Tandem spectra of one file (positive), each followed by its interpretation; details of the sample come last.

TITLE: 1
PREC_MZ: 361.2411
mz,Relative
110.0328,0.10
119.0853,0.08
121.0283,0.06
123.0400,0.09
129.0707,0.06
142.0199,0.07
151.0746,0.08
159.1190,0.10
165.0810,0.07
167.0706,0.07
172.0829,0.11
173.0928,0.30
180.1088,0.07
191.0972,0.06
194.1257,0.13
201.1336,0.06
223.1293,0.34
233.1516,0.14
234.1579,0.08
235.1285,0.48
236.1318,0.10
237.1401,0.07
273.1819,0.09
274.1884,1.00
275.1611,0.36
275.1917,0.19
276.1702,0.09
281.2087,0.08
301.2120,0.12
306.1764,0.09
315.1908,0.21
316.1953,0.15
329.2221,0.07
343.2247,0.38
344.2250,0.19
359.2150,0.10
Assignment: Tentative composition C22H33O4+. A better scan would help confirm this. Some main peaks are unassigned, so the spectrum may be mixed. RT 7.3 min.

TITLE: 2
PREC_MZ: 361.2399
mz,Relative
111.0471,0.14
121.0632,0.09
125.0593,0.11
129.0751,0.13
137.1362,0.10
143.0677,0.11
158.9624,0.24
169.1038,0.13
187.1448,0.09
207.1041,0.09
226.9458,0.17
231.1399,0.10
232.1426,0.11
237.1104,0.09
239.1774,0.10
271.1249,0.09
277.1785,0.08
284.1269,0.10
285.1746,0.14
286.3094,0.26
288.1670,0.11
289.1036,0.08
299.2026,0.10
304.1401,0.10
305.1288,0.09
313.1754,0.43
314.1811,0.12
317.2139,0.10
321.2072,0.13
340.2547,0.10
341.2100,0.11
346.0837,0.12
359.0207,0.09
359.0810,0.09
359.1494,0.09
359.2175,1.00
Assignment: Tentative composition C22H33O4+. This ion alone may not settle the call. RT 6.8 min.

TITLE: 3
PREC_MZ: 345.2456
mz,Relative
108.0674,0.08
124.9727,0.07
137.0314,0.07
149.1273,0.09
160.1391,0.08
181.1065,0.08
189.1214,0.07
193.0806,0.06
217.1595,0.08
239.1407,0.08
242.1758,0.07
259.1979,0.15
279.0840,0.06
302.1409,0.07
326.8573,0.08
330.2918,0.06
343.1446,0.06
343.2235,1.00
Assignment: Tentative composition C22H33O3+. A better scan would help confirm this. RT 7.9 min.

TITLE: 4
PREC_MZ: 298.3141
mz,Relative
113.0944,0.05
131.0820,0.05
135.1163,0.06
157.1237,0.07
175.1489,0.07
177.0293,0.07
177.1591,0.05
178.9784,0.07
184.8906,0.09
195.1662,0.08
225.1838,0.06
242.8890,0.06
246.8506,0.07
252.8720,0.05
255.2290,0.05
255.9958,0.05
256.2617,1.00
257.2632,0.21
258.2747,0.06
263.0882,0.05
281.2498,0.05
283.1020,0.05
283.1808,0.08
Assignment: Likely formula C19H39NO ([M+H]+, ion C19H40NO+). Class: Fatty Acyls. A better scan would help confirm this. (p = 0.86). RT 9.3 min.
Fragment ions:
  256.2617 = C16H34NO+
  135.1163 = C10H15+
  113.0944 = C7H13O+
Ranked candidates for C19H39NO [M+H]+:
  Palmitoylisopropylamide, CCCCCCCCCCCCCCCC(=O)NC(C)C, p=0.30
  Hexadecanoic acid propylamide, CCCCCCCCCCCCCCCC(=O)NCCC, p=0.03
  not listed, p=0.67

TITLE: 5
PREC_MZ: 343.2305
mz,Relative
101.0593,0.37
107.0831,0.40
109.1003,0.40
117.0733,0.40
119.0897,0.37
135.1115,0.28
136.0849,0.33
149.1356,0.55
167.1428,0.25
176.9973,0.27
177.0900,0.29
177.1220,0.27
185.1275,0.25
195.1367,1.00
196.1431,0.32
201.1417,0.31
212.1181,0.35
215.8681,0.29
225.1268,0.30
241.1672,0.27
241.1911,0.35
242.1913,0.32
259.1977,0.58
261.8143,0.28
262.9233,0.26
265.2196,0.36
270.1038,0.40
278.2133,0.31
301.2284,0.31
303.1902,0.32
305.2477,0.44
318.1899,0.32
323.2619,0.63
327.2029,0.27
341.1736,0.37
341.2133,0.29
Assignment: Tentative composition C22H31O3+. A better scan would help confirm this. RT 7.8 min.

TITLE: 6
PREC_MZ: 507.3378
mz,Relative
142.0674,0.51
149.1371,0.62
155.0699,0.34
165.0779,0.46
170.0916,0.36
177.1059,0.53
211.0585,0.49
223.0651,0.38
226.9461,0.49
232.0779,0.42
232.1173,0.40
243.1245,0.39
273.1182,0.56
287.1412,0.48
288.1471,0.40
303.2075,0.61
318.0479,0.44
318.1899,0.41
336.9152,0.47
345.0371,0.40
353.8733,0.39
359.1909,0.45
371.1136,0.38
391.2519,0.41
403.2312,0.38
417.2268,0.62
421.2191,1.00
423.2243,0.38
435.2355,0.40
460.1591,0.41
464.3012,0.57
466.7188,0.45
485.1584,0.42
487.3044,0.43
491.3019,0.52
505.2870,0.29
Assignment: Tentative composition C29H47O7+. A better scan would help confirm this. RT 6.3 min.

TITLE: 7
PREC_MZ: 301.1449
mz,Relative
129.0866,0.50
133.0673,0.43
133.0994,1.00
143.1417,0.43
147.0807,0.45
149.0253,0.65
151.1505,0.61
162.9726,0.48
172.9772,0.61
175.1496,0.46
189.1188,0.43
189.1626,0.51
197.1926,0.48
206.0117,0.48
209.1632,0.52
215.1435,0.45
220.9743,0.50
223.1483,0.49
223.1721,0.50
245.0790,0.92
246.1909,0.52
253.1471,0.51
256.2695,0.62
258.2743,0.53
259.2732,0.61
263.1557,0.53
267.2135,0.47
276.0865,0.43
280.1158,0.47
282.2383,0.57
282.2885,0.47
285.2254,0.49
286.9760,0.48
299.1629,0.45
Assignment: Tentative composition C16H22NaO4+. This ion alone may not settle the call. RT 6.1 min.

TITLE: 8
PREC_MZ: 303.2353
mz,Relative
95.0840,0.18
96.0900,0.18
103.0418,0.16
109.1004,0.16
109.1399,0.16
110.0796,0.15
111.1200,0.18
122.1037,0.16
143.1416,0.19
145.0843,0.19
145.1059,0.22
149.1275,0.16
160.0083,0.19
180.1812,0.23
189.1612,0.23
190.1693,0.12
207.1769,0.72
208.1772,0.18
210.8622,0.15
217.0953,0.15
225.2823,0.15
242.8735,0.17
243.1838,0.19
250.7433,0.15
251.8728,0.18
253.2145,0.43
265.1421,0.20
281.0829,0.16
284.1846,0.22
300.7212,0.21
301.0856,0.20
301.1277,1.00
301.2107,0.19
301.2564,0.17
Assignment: Tentative composition C20H31O2+. A better scan would help confirm this. RT 9.3 min.

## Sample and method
Species: Cyanobacteria
Instrument: maXis
Preparation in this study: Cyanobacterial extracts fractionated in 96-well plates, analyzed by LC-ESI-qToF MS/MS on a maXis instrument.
Method: LC-ESI-qToF MS/MS, maXis
Dataset: Cyanobacteria
